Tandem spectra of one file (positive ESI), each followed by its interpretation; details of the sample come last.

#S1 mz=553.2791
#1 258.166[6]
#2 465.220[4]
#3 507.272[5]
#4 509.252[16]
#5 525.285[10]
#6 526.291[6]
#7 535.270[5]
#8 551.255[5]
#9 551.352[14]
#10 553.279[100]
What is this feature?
Mass differences fit H2O to 535.270, CO to 525.285, CH2O2 to 507.272. RT = 10.3 min

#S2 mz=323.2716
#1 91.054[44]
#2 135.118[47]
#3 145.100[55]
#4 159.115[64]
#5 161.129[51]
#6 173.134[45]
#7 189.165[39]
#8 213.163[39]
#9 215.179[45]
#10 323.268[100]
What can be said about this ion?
Fragments with one fitting formula: 91.054 C7H7+. Often a marker: 91.054 (benzyl or tropylium); isomers are possible. RT = 9.8 min

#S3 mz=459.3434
#1 95.086[5] (C7H11+)
#2 121.101[7] (C9H13+)
#3 131.087[5]
#4 135.116[5] (C10H15+)
#5 149.095[100] (C10H13O+)
#6 150.099[14]
#7 151.077[4]
#8 165.089[14] (C10H13O2+)
#9 189.162[4] (C14H21+)
#10 191.176[4]
What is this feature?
Ion formula probably C29H47O4+. This scan alone may not settle the call. RT = 9.7 min

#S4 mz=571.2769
#1 112.075[38] (C6H10NO+)
#2 166.084[33] (C9H12NO2+)
#3 192.100[37] (C11H14NO2+)
#4 310.145[46]
#5 336.156[55] (C21H22NO3+)
#6 338.137[41] (C20H20NO4+)
#7 373.103[52] (C23H17O5+)
#8 401.099[29] (C24H17O6+)
#9 486.187[100] (C29H28NO6+)
#10 487.190[41]
Which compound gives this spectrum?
[M+H]+ of C34H38N2O6; a weak lead is O=C(C1C=CC(c2ccc3c(c2)OCO3)C(C=Cc2ccc3c(c2)OCO3)C1C(=O)N1CCCCC1)N1CCCCC1 or something close to it. RT = 9.5 min.
Possible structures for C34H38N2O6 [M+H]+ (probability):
  0.29 O=C(C1C=CC(c2ccc3c(c2)OCO3)C(C=Cc2ccc3c(c2)OCO3)C1C(=O)N1CCCCC1)N1CCCCC1
  0.13 O=C(C1C=CC(c2ccc3c(c2)OCO3)C(C(=O)N2CCCCC2)C1C=Cc1ccc2c(c1)OCO2)N1CCCCC1
  0.05 Pipercyclobutanamide A(rel), O=C(C=CC1C(C=Cc2ccc3c(c2)OCO3)C(C(=O)N2CCCCC2)C1c1ccc2c(c1)OCO2)N1CCCCC1
  0.05 O=C(C=CC1C(c2ccc3c(c2)OCO3)C=CC(C(=O)N2CCCCC2)C1c1ccc2c(c1)OCO2)N1CCCCC1
  0.03 O=C(C1C(C=Cc2ccc3c(c2)OCO3)C(C=Cc2ccc3c(c2)OCO3)C1C(=O)N1CCCCC1)N1CCCCC1
  0.45 not listed

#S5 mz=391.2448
#1 95.087[35]
#2 119.083[27]
#3 147.117[45]
#4 149.131[29]
#5 161.132[38] (C12H17+)
#6 331.220[27] (C19H32NaO3+)
#7 339.262[53]
#8 357.276[100]
#9 358.277[39]
#10 391.243[71]
What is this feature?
Ion formula probably C21H36NaO5+. This scan alone may not settle the call. RT = 10.2 min

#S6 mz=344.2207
#1 109.103[8]
#2 112.076[13] (C6H10NO+)
#3 131.051[8]
#4 135.044[100] (C8H7O2+)
#5 136.047[12]
#6 177.093[8]
#7 186.137[8]
#8 222.184[8] (C14H24NO+)
#9 324.276[12]
#10 344.218[30] (C21H30NO3+ (precursor))
Identity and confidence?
Likely formula C21H29NO3 ([M+H]+, ion C21H30NO3+). RT = 9.9 min

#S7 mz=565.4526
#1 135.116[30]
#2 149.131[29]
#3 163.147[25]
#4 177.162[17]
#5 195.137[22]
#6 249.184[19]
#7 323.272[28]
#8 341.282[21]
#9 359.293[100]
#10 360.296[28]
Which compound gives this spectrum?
Fragments with one fitting formula: 163.147 C12H19+, 149.131 C11H17+, 135.116 C10H15+. RT = 10.0 min

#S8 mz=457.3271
#1 107.084[39] (C8H11+)
#2 121.102[36] (C9H13+)
#3 135.115[78] (C10H15+)
#4 149.095[100] (C10H13O+)
#5 173.131[42] (C13H17+)
#6 175.144[40]
#7 189.162[43] (C14H21+)
#8 203.177[72] (C15H23+)
#9 455.313[49]
#10 457.326[73] (C29H45O4+ (precursor))
What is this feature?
Ion formula probably C29H45O4+. This scan alone may not settle the call. RT = 9.6 min

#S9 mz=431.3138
#1 121.064[36] (C8H9O+)
#2 139.074[51] (C8H11O2+)
#3 149.131[40] (C11H17+)
#4 185.135[29]
#5 251.178[52]
#6 269.187[100] (C19H25O+)
#7 270.193[30]
#8 271.205[81] (C19H27O+)
#9 273.217[30]
#10 287.198[99] (C19H27O2+)
Annotation?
Likely Ruscogenin, CC1CCC2(OC1)OC1CC3C4CC=C5CC(O)CC(O)C5(C)C4CCC3(C)C1C2C or a close isomer (C27H42O4, [M+H]+). RT = 9.7 min.
Possible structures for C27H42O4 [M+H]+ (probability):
  0.48 Ruscogenin, CC1CCC2(OC1)OC1CC3C4CC=C5CC(O)CC(O)C5(C)C4CCC3(C)C1C2C
  0.25 Yuccagenin, CC1CCC2(OC1)OC1CC3C4CC=C5CC(O)C(O)CC5(C)C4CCC3(C)C1C2C
  0.03 CC1CCC2(OC1)OC1CC3C4CC=C5CC(OO)CCC5(C)C4CCC3(C)C1C2C
  0.24 not listed

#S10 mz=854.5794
#1 133.085[75] (C6H13O3+)
#2 175.095[22] (C8H15O4+)
#3 177.113[62]
#4 221.136[19] (C10H21O5+)
#5 247.202[54] (C17H27O+)
#6 291.229[100] (C19H31O2+)
#7 292.234[25]
#8 335.255[20] (C21H35O3+)
#9 359.296[28]
#10 854.579[96]
What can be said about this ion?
Ion formula probably C43H84NO15+. This spectrum alone may not be enough to confirm it. RT = 9.9 min

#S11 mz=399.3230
#1 119.086[23] (C9H11+)
#2 121.100[23] (C9H13+)
#3 133.101[26] (C10H13+)
#4 135.077[17]
#5 137.057[100]
#6 149.095[48] (C10H13O+)
#7 177.089[49] (C11H13O2+)
#8 178.093[22]
#9 187.143[26]
#10 272.126[18]
Best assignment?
Ion formula probably C27H43O2+. RT = 9.5 min.
Possible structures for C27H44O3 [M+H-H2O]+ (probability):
  0.25 Calcitriol, C=C1C(=CC=C2CCCC3(C)C2CCC3C(C)CCCC(C)(C)O)CC(O)CC1O
  0.75 not listed

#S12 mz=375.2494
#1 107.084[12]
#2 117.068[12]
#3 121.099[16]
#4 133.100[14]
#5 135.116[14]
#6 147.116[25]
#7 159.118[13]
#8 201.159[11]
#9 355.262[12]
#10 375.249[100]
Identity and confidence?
Ion formula probably C23H35O4+. This scan alone may not settle the call. RT = 10.0 min

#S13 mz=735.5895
#1 135.116[14] (C10H15+)
#2 149.133[21] (C11H17+)
#3 163.147[15] (C12H19+)
#4 195.137[21] (C12H19O2+)
#5 209.152[13] (C13H21O2+)
#6 301.139[14] (C18H21O4+)
#7 323.271[23] (C24H35+)
#8 341.284[21] (C24H37O+)
#9 359.294[100] (C24H39O2+)
#10 360.297[29]
Best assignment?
[M+H]+ of C48H78O5; a weak lead is CC(CCC(=O)OC1CCC2(C)C(CCC3C2CCC2(C)C(C(C)CCC(=O)O)CCC32)C1)C1CCC2C3CCC4CC(O)CCC4(C)C3CCC12C or something close to it. RT = 10.0 min.
Possible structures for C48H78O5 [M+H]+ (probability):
  0.25 CC(CCC(=O)OC1CCC2(C)C(CCC3C2CCC2(C)C(C(C)CCC(=O)O)CCC32)C1)C1CCC2C3CCC4CC(O)CCC4(C)C3CCC12C
  0.04 CC(CCC(=O)OC(=O)CCC(C)C1CCC2C3CCC4CC(O)CCC4(C)C3CCC12C)C1CCC2C3CCC4CC(O)CCC4(C)C3CCC12C
  0.71 not listed

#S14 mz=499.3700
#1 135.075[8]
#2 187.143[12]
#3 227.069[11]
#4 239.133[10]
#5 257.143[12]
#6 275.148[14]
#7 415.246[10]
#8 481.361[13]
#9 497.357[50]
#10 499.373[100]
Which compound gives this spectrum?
Mass differences fit H2O to 481.361. Ranked ion formulas (unconfirmed): C27H51N2O6+ (score 0.24, explains 64%). RT = 9.9 min

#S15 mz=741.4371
#1 104.043[2]
#2 307.222[2]
#3 351.155[2]
#4 359.297[2]
#5 369.209[2] (C16H33O9+)
#6 427.318[2] (C26H44NaO3+)
#7 455.307[1] (C27H44NaO4+)
#8 683.427[5]
#9 739.491[2]
#10 741.437[100] (C37H66NaO13+ (precursor))
Best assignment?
Likely formula C37H66O13 ([M+Na]+, ion C37H66NaO13+). Another ion of the same compound would help confirm this. RT = 10.1 min

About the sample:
Organism: Homo sapiens
Instrument: maXis
Study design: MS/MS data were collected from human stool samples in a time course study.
Method: maXis instrument, MS/MS
Material: stool
Dataset: Human Stool Study from Human Stool
Tags: Human, Time Course, Stool
